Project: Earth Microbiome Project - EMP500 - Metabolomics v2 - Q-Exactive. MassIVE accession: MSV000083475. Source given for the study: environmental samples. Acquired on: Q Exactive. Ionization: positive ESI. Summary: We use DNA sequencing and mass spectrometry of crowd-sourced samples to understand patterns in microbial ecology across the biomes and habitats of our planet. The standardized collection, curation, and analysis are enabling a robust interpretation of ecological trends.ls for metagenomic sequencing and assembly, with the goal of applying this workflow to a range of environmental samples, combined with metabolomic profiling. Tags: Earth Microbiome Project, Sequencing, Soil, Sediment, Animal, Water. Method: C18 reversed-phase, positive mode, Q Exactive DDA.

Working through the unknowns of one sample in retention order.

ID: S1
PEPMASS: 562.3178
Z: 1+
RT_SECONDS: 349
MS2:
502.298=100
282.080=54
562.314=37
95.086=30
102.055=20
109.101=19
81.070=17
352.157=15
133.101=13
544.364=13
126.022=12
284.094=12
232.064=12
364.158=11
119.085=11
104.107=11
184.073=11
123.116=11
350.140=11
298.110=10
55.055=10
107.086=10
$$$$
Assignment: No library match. No confident formula. Neutral losses: C2H4O2 to 502.298. By mass alone: 119.085 C9H11+, 109.101 C8H13+, 107.086 C8H11+, 104.107 C5H14NO+, 102.055 C4H8NO2+, 95.086 C7H11+, 81.070 C6H9+, 55.055 C4H7+.

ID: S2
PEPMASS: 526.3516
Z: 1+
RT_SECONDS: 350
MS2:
526.353=100 (C32H48NO5+ precursor)
466.333=63 (C30H44NO3+ (loss of C2H4O2))
196.097=38 (C10H14NO3+)
182.081=19 (C9H12NO3+)
246.112=19 (C14H16NO3+)
208.097=14 (C11H14NO3+)
95.086=12 (C7H11+)
70.065=12 (C4H8N+)
314.174=11 (C19H24NO3+)
210.112=10 (C11H16NO3+)
109.101=8 (C8H13+)
272.128=8 (C16H18NO3+)
231.089=7 (C13H13NO3+•)
222.112=7 (C12H16NO3+)
81.070=5 (C6H9+)
205.195=5 (C15H25+)
451.305=5
121.101=5
137.132=5 (C10H17+)
123.117=4
248.128=4 (C14H18NO3+)
177.164=4 (C13H21+)
$$$$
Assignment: Ion formula probably C32H48NO5+.

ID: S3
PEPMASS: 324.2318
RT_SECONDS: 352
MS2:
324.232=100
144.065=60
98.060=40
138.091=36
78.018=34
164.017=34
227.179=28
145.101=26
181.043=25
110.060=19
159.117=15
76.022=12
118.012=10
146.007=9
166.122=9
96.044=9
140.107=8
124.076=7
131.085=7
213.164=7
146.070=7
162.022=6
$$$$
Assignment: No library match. No confident formula. By mass alone: 166.122 C10H16NO+, 159.117 C12H15+, 145.101 C11H13+, 140.107 C8H14NO+, 138.091 C8H12NO+, 131.085 C10H11+, 124.076 C7H10NO+, 110.060 C6H8NO+, 98.060 C5H8NO+, 96.044 C5H6NO+.

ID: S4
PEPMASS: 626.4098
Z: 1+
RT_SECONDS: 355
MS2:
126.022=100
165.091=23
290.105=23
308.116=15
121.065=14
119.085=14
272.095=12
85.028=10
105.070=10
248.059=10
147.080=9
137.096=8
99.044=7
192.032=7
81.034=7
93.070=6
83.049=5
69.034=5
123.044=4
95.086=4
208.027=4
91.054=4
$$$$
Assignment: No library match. No confident formula. By mass alone: 137.096 C9H13O+, 121.065 C8H9O+, 119.085 C9H11+, 105.070 C8H9+, 99.044 C5H7O2+, 93.070 C7H9+, 85.028 C4H5O2+, 83.049 C5H7O+, 81.034 C5H5O+, 69.034 C4H5O+.

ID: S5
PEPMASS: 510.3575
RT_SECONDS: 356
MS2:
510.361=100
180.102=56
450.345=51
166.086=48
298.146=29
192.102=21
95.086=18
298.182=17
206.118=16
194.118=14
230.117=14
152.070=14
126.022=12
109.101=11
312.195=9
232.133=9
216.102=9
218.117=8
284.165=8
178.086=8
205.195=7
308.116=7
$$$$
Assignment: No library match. No confident formula. By mass alone: 152.070 C8H10NO2+, 109.101 C8H13+, 95.086 C7H11+.

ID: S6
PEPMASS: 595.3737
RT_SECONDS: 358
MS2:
482.326=100 (C30H44NO4+)
422.305=37 (C28H40NO2+)
166.086=27 (C9H12NO2+)
114.055=23 (C5H8NO2+)
434.305=19 (C29H40NO2+)
595.370=16 (C35H51N2O6+ precursor)
152.070=10 (C8H10NO2+)
178.087=9 (C10H12NO2+)
180.101=8 (C10H14NO2+)
192.102=8 (C11H14NO2+)
95.086=7 (C7H11+)
109.101=6 (C8H13+)
284.164=6 (C18H22NO2+)
216.102=6 (C13H14NO2+)
191.179=6 (C14H23+)
269.226=5 (C20H29+)
218.118=5 (C13H16NO2+)
535.348=5
102.055=5 (C4H8NO2+)
81.070=4 (C6H9+)
135.117=4
145.101=4 (C11H13+)
$$$$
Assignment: Ion C35H51N2O6+, likely [M+H]+ of C35H50N2O6; structure open.

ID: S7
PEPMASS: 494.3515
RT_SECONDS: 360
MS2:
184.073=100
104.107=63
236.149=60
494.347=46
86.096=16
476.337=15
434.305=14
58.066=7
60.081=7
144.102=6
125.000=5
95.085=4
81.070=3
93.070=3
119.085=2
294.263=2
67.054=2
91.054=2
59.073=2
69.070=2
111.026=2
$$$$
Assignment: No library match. Candidate ion formulas, none certain: C25H52NO6S+ 0.29. By mass alone: 144.102 C7H14NO2+, 104.107 C5H14NO+, 86.096 C5H12N+, 60.081 C3H10N+, 58.066 C3H8N+. Commonly read as 104.107 (choline), though other structures fit.

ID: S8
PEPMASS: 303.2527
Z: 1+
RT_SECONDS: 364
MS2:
57.070=100 (C4H9+)
71.086=92 (C5H11+)
95.086=83 (C7H11+)
285.243=55 (C17H33O3+ (loss of H2O))
85.101=54 (C6H13+)
81.070=51 (C6H9+)
109.101=43 (C8H13+)
69.070=33 (C5H9+)
211.206=29 (C14H27O+ (loss of C3H8O3))
67.055=23 (C5H7+)
123.117=22
97.101=21 (C7H13+)
83.086=18 (C6H11+)
137.133=12 (C10H17+)
184.073=11
111.117=11 (C8H15+)
55.055=11 (C4H7+)
57.034=10 (C3H5O+)
93.070=9 (C7H9+)
229.216=9 (C14H29O2+ (loss of C3H6O2))
119.085=8 (C9H11+)
104.107=8
$$$$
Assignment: Ion C17H35O4+, likely [M+H]+ of C17H34O4; structure open. Likely class: Glycerolipids.

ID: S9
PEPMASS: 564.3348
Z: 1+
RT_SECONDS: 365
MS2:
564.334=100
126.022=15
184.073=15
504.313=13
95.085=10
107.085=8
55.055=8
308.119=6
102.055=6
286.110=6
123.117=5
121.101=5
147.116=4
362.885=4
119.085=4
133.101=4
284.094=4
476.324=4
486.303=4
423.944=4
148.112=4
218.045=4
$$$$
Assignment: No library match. Candidate ion formulas, none certain: C31H50NO6S+ 0.76. If C31H50NO6S+: assigned ions: 504.313 C29H46NO4S+, 486.303 C29H44NO3S+, 286.110 C13H20NO4S+, 284.094 C13H18NO4S+, 218.045 C11H8NO4+, 148.112 C10H14N+, 147.116 C11H15+, 126.022 C2H8NO3S+, 119.085 C9H11+, 107.085 C8H11+, 102.055 C4H8NO2+, 95.085 C7H11+, 55.055 C4H7+. Neutral losses: C2H4O2 to 504.313.

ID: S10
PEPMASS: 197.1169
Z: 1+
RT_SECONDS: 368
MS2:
107.085=100 (C8H11+ (loss of C3H6O3))
153.091=61 (C9H13O2+ (loss of C2H4O))
133.101=51
167.107=39 (C10H15O2+ (loss of CH2O))
93.070=31 (C7H9+)
79.054=24 (C6H7+)
125.096=24 (C8H13O+ (loss of C3H4O2))
179.107=22 (C11H15O2+ (loss of H2O))
81.070=22 (C6H9+)
111.044=22 (C6H7O2+ (loss of C5H10O))
67.055=19 (C5H7+)
197.117=18 (C11H17O3+ precursor)
69.070=18 (C5H9+)
109.101=17 (C8H13+ (loss of C3H4O3))
105.070=17 (C8H9+ (loss of C3H8O3))
161.096=15 (C11H13O+ (loss of 2 H2O))
91.054=14 (C7H7+)
123.044=12 (C7H7O2+ (loss of C4H10O))
135.117=12
151.112=11 (C10H15O+ (loss of CH2O2))
137.059=11 (C8H9O2+ (loss of C3H8O))
95.086=11 (C7H11+)
$$$$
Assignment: [M+H]+ of C11H16O3; a weak lead is Loliolide, CC1(C)CC(O)CC2(C)OC(=O)C=C12 or something close to it.
Structure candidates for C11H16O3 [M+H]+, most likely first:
Loliolide, CC1(C)CC(O)CC2(C)OC(=O)C=C12 0.35
9-ethyl-8-hydroxy-4-oxatricyclo[5.2.1.02,6]decan-3-one, CCC1C(O)C2CC1C1C(=O)OCC21 0.05
8-ethyl-9-hydroxy-4-oxatricyclo[5.2.1.02,6]decan-3-one, CCC1C(O)C2CC1C1COC(=O)C21 0.04
8-hydroxy-5,5-dimethyl-4-oxatricyclo[5.2.1.02,6]decan-3-one, CC1(C)OC(=O)C2C3CC(O)C(C3)C21 0.04
other 0.52

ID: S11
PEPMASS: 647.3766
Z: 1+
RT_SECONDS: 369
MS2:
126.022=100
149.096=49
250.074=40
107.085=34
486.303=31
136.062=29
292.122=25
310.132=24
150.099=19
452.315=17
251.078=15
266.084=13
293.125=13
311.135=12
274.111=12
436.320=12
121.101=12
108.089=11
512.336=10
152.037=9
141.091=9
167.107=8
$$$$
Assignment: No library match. No confident formula. By mass alone: 149.096 C10H13O+, 141.091 C8H13O2+, 136.062 C5H6N5+, 107.085 C8H11+. Commonly read as 136.062 (protonated adenine), though other structures fit.

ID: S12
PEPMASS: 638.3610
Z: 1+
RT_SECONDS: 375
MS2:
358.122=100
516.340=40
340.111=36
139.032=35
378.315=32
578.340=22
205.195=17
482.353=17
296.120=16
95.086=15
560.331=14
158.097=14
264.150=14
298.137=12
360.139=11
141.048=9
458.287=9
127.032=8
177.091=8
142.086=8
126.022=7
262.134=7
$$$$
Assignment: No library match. No confident formula. Neutral losses: C2H4O2 to 578.340. By mass alone: 158.097 C11H12N+, 142.086 C7H12NO2+, 95.086 C7H11+.

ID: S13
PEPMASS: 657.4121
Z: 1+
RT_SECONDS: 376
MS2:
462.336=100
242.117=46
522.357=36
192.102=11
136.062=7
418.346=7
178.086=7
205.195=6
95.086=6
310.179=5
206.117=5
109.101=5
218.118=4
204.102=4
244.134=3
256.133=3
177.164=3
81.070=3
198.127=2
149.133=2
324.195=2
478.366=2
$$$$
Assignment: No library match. Candidate ion formulas, none certain: C38H53N6O4+ 0.09. By mass alone: 136.062 C5H6N5+, 95.086 C7H11+.

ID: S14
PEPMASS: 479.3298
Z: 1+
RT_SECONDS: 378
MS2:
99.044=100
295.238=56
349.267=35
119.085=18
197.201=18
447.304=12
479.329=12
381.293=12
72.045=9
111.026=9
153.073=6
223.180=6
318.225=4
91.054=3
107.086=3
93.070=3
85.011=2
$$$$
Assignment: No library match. Candidate ion formulas, none certain: C27H47N2O3S+ 0.89. Top candidate: [M+H]+ of C27H46N2O3S. If C27H47N2O3S+: fragment formulas: 447.304 C26H43N2O2S+, 381.293 C22H41N2OS+, 349.267 C21H37N2S+, 318.225 C20H32NS+, 295.238 C17H31N2O2+, 223.180 C13H23N2O+, 197.201 C12H25N2+, 153.073 C9H13S+, 119.085 C9H11+, 111.026 C6H7S+, 99.044 C5H7O2+, 72.045 C3H6NO+. Neutral losses: CH4O to 447.304.

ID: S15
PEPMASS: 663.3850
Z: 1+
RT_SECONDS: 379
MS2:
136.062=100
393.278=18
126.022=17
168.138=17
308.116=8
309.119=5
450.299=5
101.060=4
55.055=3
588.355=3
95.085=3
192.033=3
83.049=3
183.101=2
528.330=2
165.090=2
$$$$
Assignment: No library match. No confident formula. By mass alone: 168.138 C10H18NO+, 136.062 C5H6N5+. Commonly read as 136.062 (protonated adenine), though other structures fit.

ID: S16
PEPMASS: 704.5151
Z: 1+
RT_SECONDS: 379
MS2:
89.060=100 (C4H9O2+)
126.022=90
308.116=50
133.086=47
71.086=26 (C5H11+)
183.101=25 (C10H15O3+)
165.091=22 (C10H13O2+)
85.101=22 (C6H13+)
83.049=21 (C5H7O+)
55.055=16 (C4H7+)
119.085=16 (C9H11+)
177.112=16 (C8H17O4+)
57.070=16 (C4H9+)
326.127=15
290.106=13
192.032=12
208.064=11
101.060=10 (C5H9O2+)
121.065=10 (C8H9O+)
149.096=10 (C10H13O+)
73.065=9 (C4H9O+)
266.069=9
$$$$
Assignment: Ion C34H74NO13+, likely [M+NH4]+ of C34H70O13; structure open. Likely class: Organooxygen compounds.
Structure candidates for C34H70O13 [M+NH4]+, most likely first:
CCCCCCCCCCOCCOCCOCCOCCOCCOCCOCCOCCOCCOCCOCCOCCO 0.49
other 0.51

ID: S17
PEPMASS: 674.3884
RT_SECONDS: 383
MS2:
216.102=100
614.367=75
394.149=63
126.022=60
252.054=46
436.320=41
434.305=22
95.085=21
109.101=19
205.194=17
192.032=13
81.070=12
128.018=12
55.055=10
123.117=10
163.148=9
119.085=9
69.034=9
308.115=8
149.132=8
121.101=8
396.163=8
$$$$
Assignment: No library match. No confident formula. Neutral losses: C2H4O2 to 614.367. By mass alone: 163.148 C12H19+, 149.132 C11H17+, 119.085 C9H11+, 109.101 C8H13+, 95.085 C7H11+, 81.070 C6H9+, 69.034 C4H5O+, 55.055 C4H7+.

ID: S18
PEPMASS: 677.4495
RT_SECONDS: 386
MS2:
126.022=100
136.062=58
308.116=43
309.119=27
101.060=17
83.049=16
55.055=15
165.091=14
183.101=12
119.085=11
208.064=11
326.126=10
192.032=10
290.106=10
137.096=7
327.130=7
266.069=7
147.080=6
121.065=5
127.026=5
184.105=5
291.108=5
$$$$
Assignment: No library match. No confident formula. By mass alone: 137.096 C9H13O+, 136.062 C5H6N5+, 121.065 C8H9O+, 119.085 C9H11+, 101.060 C5H9O2+, 83.049 C5H7O+, 55.055 C4H7+. Commonly read as 136.062 (protonated adenine), though other structures fit.

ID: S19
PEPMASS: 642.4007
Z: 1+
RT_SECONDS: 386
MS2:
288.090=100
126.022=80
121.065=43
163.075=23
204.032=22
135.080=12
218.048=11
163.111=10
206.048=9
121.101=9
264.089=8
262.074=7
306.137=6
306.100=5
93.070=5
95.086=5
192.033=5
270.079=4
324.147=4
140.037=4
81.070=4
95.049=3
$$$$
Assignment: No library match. No confident formula. By mass alone: 163.111 C11H15O+, 135.080 C9H11O+, 121.065 C8H9O+, 93.070 C7H9+.

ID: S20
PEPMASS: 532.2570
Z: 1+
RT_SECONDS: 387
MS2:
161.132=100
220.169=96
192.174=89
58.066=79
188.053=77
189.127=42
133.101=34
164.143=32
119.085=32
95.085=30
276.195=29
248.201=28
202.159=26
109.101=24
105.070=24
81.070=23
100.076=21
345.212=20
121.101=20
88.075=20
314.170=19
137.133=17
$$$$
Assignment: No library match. Candidate ion formulas, none certain: C25H42NO9S+ 0.54. If C25H42NO9S+: main product ions: 276.195 C17H26NO2+, 248.201 C16H26NO+, 220.169 C14H22NO+, 202.159 C14H20N+, 192.174 C13H22N+, 189.127 C13H17O+, 188.053 C11H10NS+, 164.143 C11H18N+, 161.132 C12H17+, 137.133 C10H17+, 119.085 C9H11+, 109.101 C8H13+, 105.070 C8H9+, 95.085 C7H11+, 81.070 C6H9+.

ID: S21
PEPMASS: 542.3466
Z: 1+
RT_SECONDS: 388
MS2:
542.346=100 (C32H48NO6+ precursor)
393.278=67 (C27H37O2+)
450.300=50 (C29H40NO3+ (loss of C3H8O3))
95.086=20 (C7H11+)
510.321=19 (C31H44NO5+ (loss of CH4O))
149.096=19 (C10H13O+)
109.101=13 (C8H13+)
205.195=12 (C15H25+)
81.070=10 (C6H9+)
199.111=8 (C14H15O+)
107.085=7 (C8H11+)
298.143=7 (C18H20NO3+)
482.323=7
177.163=6 (C13H21+)
83.086=6 (C6H11+)
163.148=6 (C12H19+)
157.102=6 (C12H13+)
121.101=6
135.116=6
365.284=6 (C26H37O+)
187.112=6 (C13H15O+)
213.128=5 (C15H17O+)
$$$$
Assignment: Ion C32H48NO6+, likely [M+H]+ of C32H47NO6; structure open.

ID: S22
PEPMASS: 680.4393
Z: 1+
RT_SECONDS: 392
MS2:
126.022=100 (C2H8NO3S+)
308.116=80 (C12H22NO6S+)
101.060=23 (C5H9O2+)
326.126=21 (C12H24NO7S+)
183.101=20 (C10H15O3+)
83.049=19 (C5H7O+)
55.055=18 (C4H7+)
165.091=17 (C10H13O2+)
208.064=16 (C7H14NO4S+)
290.106=14 (C12H20NO5S+)
192.032=13 (C6H10NO4S+)
119.085=13 (C9H11+)
266.069=12 (C9H16NO6S+)
137.096=10 (C9H13O+)
147.080=9 (C10H11O+)
93.070=6 (C7H9+)
121.065=6 (C8H9O+)
99.080=5 (C6H11O+)
85.028=5 (C4H5O2+)
123.044=4
264.090=3
97.065=3
$$$$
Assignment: [M+H]+ of C34H65NO10S; a weak lead is Carteriosulfonic acid C, CCCCCC=CC(O)CCCCCCCCCCCCCC(=O)OC(C)CC(O)C(O)CC(O)CCC(=O)NCCS(=O)(=O)O or something close to it.
Structure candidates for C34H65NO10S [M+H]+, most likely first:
Carteriosulfonic acid C, CCCCCC=CC(O)CCCCCCCCCCCCCC(=O)OC(C)CC(O)C(O)CC(O)CCC(=O)NCCS(=O)(=O)O 0.32
other 0.68
